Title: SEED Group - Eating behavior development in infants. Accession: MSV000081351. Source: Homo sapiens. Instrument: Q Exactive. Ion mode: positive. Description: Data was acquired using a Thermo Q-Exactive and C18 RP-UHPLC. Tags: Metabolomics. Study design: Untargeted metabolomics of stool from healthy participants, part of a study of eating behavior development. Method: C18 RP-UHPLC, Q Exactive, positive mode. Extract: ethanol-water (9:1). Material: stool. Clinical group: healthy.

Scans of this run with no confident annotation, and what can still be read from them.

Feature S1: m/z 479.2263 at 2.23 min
109.005; 100 <C2H6O3P+>,
153.031; 58 <C4H10O4P+>,
89.060; 44 <C4H9O2+>,
479.224; 20 <C18H40O12P+ precursor>,
133.086; 17,
135.020; 10 <C4H8O3P+>,
197.057; 9 <C6H14O5P+>,
241.083; 8 <C8H18O6P+>,
285.109; 7 <C10H22O7P+>,
98.984; 5 <H4O4P+>,
87.044; 4 <C4H7O2+>,
329.136; 4,
215.067; 4,
179.047; 4,
461.214; 4,
171.042; 4,
391.197; 3,
259.094; 3
Result: Likely formula C18H39O12P ([M+H]+, ion C18H40O12P+). Class: Organic phosphonic acids and derivatives.
Chance of each structure for C18H39O12P [M+H]+: O=P(O)(O)CCOCCOCCOCCOCCOCCOCCOCCOCCO (in silico) (0.16); tris[2-[2-(2-hydroxyethoxy)ethoxy]ethyl] phosphite, OCCOCCOCCOP(OCCOCCOCCO)OCCOCCOCCO (0.10); something else (0.74)

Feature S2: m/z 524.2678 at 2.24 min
524.267; 100 <C21H43NNaO12+ precursor>,
435.219; 33 <C18H36NaO10+>,
479.243; 23,
109.005; 23,
89.060; 17 <C4H9O2+>,
153.031; 17,
133.086; 9,
507.241; 5 <C21H40NaO12+>,
480.279; 3 <C20H43NNaO10+>,
506.259; 3 <C21H41NNaO11+>,
393.209; 2 <C16H34NaO9+>,
285.110; 2,
135.020; 2,
197.057; 2,
159.117; 1 <C12H15+>,
279.143; 1 <C12H23O7+>,
411.070; 1,
436.223; 1
Result: Tentative composition C21H43NNaO12+. Another ion of the same compound would help confirm this.

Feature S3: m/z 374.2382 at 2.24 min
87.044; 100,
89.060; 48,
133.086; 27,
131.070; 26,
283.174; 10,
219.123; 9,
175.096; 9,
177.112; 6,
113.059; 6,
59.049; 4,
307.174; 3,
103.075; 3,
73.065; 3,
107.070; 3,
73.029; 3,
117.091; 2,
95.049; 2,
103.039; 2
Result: Neutral losses: C3H9NO2 to 283.174. Fragments with one fitting formula: 131.070 C6H11O3+, 113.059 C6H9O2+, 89.060 C4H9O2+, 87.044 C4H7O2+. Possible markers: 89.060 (polyethylene glycol unit).

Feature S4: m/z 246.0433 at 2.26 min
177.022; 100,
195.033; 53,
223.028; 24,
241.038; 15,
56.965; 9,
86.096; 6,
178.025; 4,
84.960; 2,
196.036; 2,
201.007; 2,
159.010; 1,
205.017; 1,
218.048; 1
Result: Likely calcium adduct ion: CaC11H12NO3+.

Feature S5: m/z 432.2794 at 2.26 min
89.060; 100 <C4H9O2+ (*CCOCCO)>,
87.044; 95 <C4H7O2+>,
133.086; 62,
131.070; 16 <C6H11O3+>,
177.112; 15 <C8H17O4+ (*CCOCCOCCOCCO)>,
175.096; 13 <C8H15O4+>,
113.060; 9 <C6H9O2+>,
415.257; 6,
351.202; 5 <C16H31O8+>,
73.029; 5 <C3H5O2+>,
103.039; 4 <C4H7O3+>,
73.065; 4 <C4H9O+>,
95.049; 4,
157.086; 3,
117.090; 3,
107.070; 3,
219.122; 3,
88.047; 3
Result: [M+NH4]+ of C18H38O10, probably Nonaethylene glycol, OCCOCCOCCOCCOCCOCCOCCOCCOCCO. Class: Organooxygen compounds.
Chance of each structure for C18H38O10 [M+NH4]+: Nonaethylene glycol, OCCOCCOCCOCCOCCOCCOCCOCCOCCO (0.77); something else (0.23)

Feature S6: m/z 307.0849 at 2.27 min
307.085; 100 <C13H15N4O3S+ precursor>,
204.044; 40 <C6H10N3O3S+>,
124.087; 35 <C6H10N3+ (*Nc1nc(C)cc(C)n1)>,
184.006; 24 <C7H6NO3S+ (*S(=O)(=O)c1ccc(NC=O)cc1)>,
241.108; 15 <C13H13N4O+>,
123.079; 12 <C6H9N3+•>,
136.039; 11 <C7H6NO2+>,
107.085; 10 <C8H11+>,
148.050; 9 <C7H6N3O+>,
120.044; 8 <C7H6NO+ (*c1ccc(NC=O)cc1)>,
149.096; 8 <C10H13O+>,
93.033; 5 <C6H5O+>,
87.044; 5 <C4H7O2+>,
138.055; 5 <C7H8NO2+>,
122.071; 4 <C6H8N3+ (*Nc1nc(C)cc(C)n1)>,
65.039; 3 <C5H5+>,
108.044; 3 <C6H6NO+>,
167.106; 3
Result: [M+H]+ of C13H14N4O3S, probably Cc1cc(C)nc(NS(=O)(=O)c2ccc(NC=O)cc2)n1. Class: Benzene and substituted derivatives.
Chance of each structure for C13H14N4O3S [M+H]+: Cc1cc(C)nc(NS(=O)(=O)c2ccc(NC=O)cc2)n1 (0.72); something else (0.28)

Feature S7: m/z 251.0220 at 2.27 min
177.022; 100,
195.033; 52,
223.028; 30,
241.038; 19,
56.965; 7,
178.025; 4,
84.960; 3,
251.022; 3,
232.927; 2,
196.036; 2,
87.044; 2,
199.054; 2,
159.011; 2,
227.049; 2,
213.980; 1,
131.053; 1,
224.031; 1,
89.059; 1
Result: Likely calcium adduct ion: CaC10H11O5+.

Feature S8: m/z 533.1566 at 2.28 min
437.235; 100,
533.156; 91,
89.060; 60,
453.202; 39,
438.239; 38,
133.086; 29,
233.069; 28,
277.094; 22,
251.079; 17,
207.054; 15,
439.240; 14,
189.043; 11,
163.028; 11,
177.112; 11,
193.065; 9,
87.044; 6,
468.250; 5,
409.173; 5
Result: Neutral losses: SO3 to 453.202. Fragments with one fitting formula: 89.060 C4H9O2+, 87.044 C4H7O2+. Possible markers: 89.060 (polyethylene glycol unit).

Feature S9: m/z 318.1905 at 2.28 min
318.190; 100 <C15H28NO6+ precursor>,
85.028; 77 <C4H5O2+>,
175.096; 71 <C8H15O4+>,
157.086; 39 <C8H13O3+>,
60.081; 26 <C3H10N+>,
83.086; 23 <C6H11+>,
259.117; 23 <C12H19O6+>,
111.080; 20 <C7H11O+>,
139.075; 14 <C8H11O2+>,
84.081; 9 <C5H10N+>,
144.102; 7 <C7H14NO2+>,
129.091; 6 <C7H13O2+>,
129.102; 4,
241.107; 4 <C12H17O5+>,
176.100; 3,
55.055; 3 <C4H7+>,
121.065; 3,
95.085; 3
Result: A weak lead: CAR 8:1;O2, C15H27NO6, [M+H]+.

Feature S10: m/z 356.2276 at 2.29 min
89.060; 100 <C4H9O2+>,
133.086; 77,
283.175; 58 <C12H27O7+>,
101.060; 43 <C5H9O2+>,
73.029; 43 <C3H5O2+>,
87.044; 41 <C4H7O2+>,
90.977; 19,
177.112; 18 <C8H17O4+>,
131.070; 14 <C6H11O3+>,
356.227; 14 <C15H34NO8+ precursor>,
220.935; 13,
145.049; 13 <C6H9O4+>,
83.049; 12 <C5H7O+>,
103.039; 12 <C4H7O3+>,
239.148; 12 <C10H23O6+>,
311.169; 10 <C13H27O8+>,
311.082; 7,
95.086; 4
Result: Tentative composition C15H34NO8+. Another ion of the same compound would help confirm this.

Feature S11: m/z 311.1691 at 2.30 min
89.060; 100 <C4H9O2+ (*CCOCCO)>,
73.029; 74 <C3H5O2+>,
133.086; 41,
87.044; 19 <C4H7O2+>,
288.927; 11,
177.112; 8 <C8H17O4+ (*CCOCCOCCOCCO)>,
99.044; 5 <C5H7O2+>,
283.173; 5,
287.935; 3,
260.933; 3,
107.070; 3,
90.063; 2,
293.933; 2,
81.070; 2,
239.149; 2,
117.055; 2,
195.123; 2,
151.096; 2
Result: [M+H]+ of C13H26O8, probably O=COCCOCCOCCOCCOCCOCCO. Class: Carboxylic acids and derivatives.
Chance of each structure for C13H26O8 [M+H]+: O=COCCOCCOCCOCCOCCOCCO (0.71); O=C(O)CCOCCOCCOCCOCCOCCO (0.03); something else (0.26)

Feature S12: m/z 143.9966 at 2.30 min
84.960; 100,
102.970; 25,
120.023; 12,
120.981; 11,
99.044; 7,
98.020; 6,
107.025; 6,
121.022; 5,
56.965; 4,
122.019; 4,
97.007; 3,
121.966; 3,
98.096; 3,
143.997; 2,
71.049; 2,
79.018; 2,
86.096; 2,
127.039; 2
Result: Likely inorganic or metal-containing ion.

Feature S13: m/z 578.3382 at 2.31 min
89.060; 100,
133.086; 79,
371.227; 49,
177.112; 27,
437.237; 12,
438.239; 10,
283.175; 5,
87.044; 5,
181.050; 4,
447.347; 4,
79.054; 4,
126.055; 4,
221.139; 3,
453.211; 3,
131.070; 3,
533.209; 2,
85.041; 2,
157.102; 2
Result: Likely formula C28H44N6O7 ([M+H]+, ion C28H45N6O7+). The selected precursor is its M+1 isotope peak.

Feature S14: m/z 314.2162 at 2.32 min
103.075; 100 <C5H11O2+ (*CCOCCOC)>,
89.060; 75 <C4H9O2+>,
59.050; 69 <C3H7O+>,
133.086; 43,
297.190; 31 <C13H29O7+>,
147.101; 26 <C7H15O3+ (*CCOCCOCCOC)>,
177.112; 10,
87.044; 3,
298.194; 3,
253.164; 3,
209.138; 2,
104.079; 2,
90.063; 1,
107.070; 1,
134.089; 1
Result: [M+NH4]+ of C13H28O7, probably hexaethylene glycol monomethyl ether, COCCOCCOCCOCCOCCOCCO. Class: Organooxygen compounds.
Chance of each structure for C13H28O7 [M+NH4]+: hexaethylene glycol monomethyl ether, COCCOCCOCCOCCOCCOCCO (0.78); something else (0.22)

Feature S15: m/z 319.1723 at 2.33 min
319.172; 100 <C13H28NaO7+ precursor>,
85.028; 15 <C4H5O2+>,
175.096; 14 <C8H15O4+>,
157.086; 8 <C8H13O3+>,
60.081; 5,
83.086; 5 <C6H11+>,
259.117; 4,
111.080; 4 <C7H11O+>,
139.075; 3 <C8H11O2+>,
176.100; 2,
144.102; 1,
158.089; 1,
129.091; 1 <C7H13O2+>,
260.120; 1,
86.032; 1,
289.125; 1 <C11H22NaO7+>,
55.055; 1 <C4H7+>,
121.065; 1 <C8H9O+>
Result: Tentatively hexaethylene glycol monomethyl ether, COCCOCCOCCOCCOCCOCCO (C13H28O7, [M+Na]+). Class: Organooxygen compounds. Another ion of the same compound would help confirm this.

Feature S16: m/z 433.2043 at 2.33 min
433.204; 100 <C18H34NaO10+ precursor>,
89.060; 65 <C4H9O2+>,
133.086; 38,
87.044; 21 <C4H7O2+>,
177.112; 9 <C8H17O4+>,
134.089; 4,
90.063; 4,
415.255; 4,
131.070; 3 <C6H11O3+>,
169.097; 2,
175.096; 2,
72.081; 2,
103.039; 2,
127.086; 2,
107.070; 2,
416.257; 1,
71.049; 1,
178.115; 1
Result: Tentative composition C18H34NaO10+. Another ion of the same compound would help confirm this.

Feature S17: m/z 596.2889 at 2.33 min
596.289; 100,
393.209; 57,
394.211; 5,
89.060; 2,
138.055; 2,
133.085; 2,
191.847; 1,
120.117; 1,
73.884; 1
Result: Tentative formulas, best first: C30H48NO7P2+ 0.21. Neutral losses: C8H13NO5 to 393.209.

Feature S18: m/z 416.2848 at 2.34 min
89.060; 100 <C4H9O2+>,
133.086; 73,
371.227; 30 <C16H35O9+>,
177.112; 24 <C8H17O4+>,
103.039; 14 <C4H7O3+>,
87.044; 6 <C4H7O2+>,
416.285; 5 <C18H42NO9+ precursor>,
283.174; 4 <C12H27O7+>,
221.138; 3,
147.065; 3,
327.201; 3,
131.070; 3,
372.231; 3,
134.089; 2,
99.044; 2,
90.063; 2,
107.070; 2,
191.091; 2
Result: Likely formula C18H38O9 ([M+NH4]+, ion C18H42NO9+). Class: Organooxygen compounds.
Chance of each structure for C18H38O9 [M+NH4]+: 3,6,9,12,15,18,21,24-octaoxahexacosan-1-ol, CCOCCOCCOCCOCCOCCOCCOCCOCCO (0.41); something else (0.59)

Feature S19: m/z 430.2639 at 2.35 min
103.039; 100 <C4H7O3+>,
89.060; 69 <C4H9O2+>,
87.044; 50 <C4H7O2+>,
133.086; 49,
147.065; 25 <C6H11O4+>,
131.070; 18 <C6H11O3+>,
191.091; 16 <C8H15O5+>,
430.265; 14 <C18H40NO10+ precursor>,
177.112; 14 <C8H17O4+>,
385.207; 13 <C16H33O10+>,
367.196; 12 <C16H31O9+>,
175.097; 8 <C8H15O4+>,
235.117; 7 <C10H19O6+>,
349.185; 7 <C16H29O8+>,
129.055; 7 <C6H9O3+>,
60.081; 6,
207.123; 5 <C9H19O5+>,
157.050; 5 <C7H9O4+>
Result: Tentatively CCOC(=O)COCCOCCOCCOCCOCCOCCOCCO (C18H36O10, [M+NH4]+). Class: Carboxylic acids and derivatives.
Chance of each structure for C18H36O10 [M+NH4]+: CCOC(=O)COCCOCCOCCOCCOCCOCCOCCO (0.68); COC(=O)CCOCCOCCOCCOCCOCCOCCOCCO (0.05); something else (0.27)

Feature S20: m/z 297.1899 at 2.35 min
103.075; 100 <C5H11O2+>,
59.050; 99 <C3H7O+>,
89.060; 90 <C4H9O2+>,
232.928; 39,
133.086; 37,
250.938; 23,
147.102; 15 <C7H15O3+>,
84.960; 10,
204.933; 9,
87.044; 7 <C4H7O2+>,
176.938; 7,
214.917; 6,
177.112; 5 <C8H17O4+>,
158.928; 5,
186.922; 4,
103.039; 4,
224.064; 3,
222.943; 3
Result: Tentatively hexaethylene glycol monomethyl ether, COCCOCCOCCOCCOCCOCCO (C13H28O7, [M+H]+). Class: Organooxygen compounds.
Chance of each structure for C13H28O7 [M+H]+: hexaethylene glycol monomethyl ether, COCCOCCOCCOCCOCCOCCO (0.68); something else (0.32)

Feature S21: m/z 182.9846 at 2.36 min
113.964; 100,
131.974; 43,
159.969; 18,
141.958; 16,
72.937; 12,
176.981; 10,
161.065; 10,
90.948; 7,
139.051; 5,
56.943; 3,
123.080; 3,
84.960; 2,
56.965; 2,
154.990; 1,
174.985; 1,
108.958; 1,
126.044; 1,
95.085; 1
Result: Likely inorganic or metal-containing ion.

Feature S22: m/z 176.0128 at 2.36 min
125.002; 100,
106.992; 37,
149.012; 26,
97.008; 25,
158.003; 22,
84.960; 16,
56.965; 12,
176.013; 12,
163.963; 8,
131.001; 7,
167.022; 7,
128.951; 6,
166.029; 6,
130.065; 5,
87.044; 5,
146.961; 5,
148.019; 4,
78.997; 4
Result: Likely calcium adduct ion: CaC6H6N3O+.

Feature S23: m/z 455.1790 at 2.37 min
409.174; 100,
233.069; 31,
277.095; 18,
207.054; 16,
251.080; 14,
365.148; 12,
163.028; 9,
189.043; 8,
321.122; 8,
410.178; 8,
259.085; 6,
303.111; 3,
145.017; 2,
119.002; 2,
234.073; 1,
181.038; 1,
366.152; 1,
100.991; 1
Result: Likely metal adduct ion.

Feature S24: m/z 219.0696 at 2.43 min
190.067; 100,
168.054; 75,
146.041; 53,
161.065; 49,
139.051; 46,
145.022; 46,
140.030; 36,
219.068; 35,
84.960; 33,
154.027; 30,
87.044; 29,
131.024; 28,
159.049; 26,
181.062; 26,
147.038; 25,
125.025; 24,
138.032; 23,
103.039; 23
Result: Neutral losses: C2H4O2 to 159.049. Fragments with one fitting formula: 103.039 C4H7O3+, 87.044 C4H7O2+.

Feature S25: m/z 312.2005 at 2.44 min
87.044; 100 <C4H7O2+>,
89.060; 84 <C4H9O2+>,
133.086; 53,
131.070; 33 <C6H11O3+>,
312.201; 30 <C13H30NO7+ precursor>,
175.096; 24,
103.075; 13 <C5H11O2+>,
59.050; 12 <C3H7O+>,
177.112; 8 <C8H17O4+>,
209.138; 7 <C9H21O5+>,
295.174; 6 <C13H27O7+>,
207.123; 5 <C9H19O5+>,
219.123; 5 <C10H19O5+>,
107.070; 5 <C4H11O3+>,
121.086; 4 <C5H13O3+>,
119.070; 4 <C5H11O3+>,
147.102; 3,
283.175; 3
Result: Likely formula C13H26O7 ([M+NH4]+, ion C13H30NO7+).
Chance of each structure for C13H26O7 [M+NH4]+: COCCOCCOCCOCCOCCC(=O)OC (0.29); OCCOCCOCCOCCOCCOCC1CO1 (0.04); COCCOCCOCCOCCOCCOCC=O (0.04); something else (0.63)
